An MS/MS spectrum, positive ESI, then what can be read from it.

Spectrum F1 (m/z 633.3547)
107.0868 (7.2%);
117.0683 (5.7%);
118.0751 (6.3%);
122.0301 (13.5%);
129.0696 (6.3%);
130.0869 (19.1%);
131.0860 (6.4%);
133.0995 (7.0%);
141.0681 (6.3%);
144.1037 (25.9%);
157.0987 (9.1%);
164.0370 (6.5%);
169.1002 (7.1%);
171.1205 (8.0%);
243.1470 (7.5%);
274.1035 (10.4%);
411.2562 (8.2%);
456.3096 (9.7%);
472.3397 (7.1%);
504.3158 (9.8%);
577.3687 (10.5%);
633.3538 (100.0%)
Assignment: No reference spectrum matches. Formula: undetermined. Precursor loses C5H7NO3 to 504.3158. By mass alone: 144.1037 C7H14NO2+, 131.0860 C10H11+, 107.0868 C8H11+. RT 5.9 min.

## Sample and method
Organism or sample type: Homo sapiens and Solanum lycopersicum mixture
Instrument: maXis
Extract: 70/30 methanol/water, SPE Oasis HLB
Serum percent: 0
Material: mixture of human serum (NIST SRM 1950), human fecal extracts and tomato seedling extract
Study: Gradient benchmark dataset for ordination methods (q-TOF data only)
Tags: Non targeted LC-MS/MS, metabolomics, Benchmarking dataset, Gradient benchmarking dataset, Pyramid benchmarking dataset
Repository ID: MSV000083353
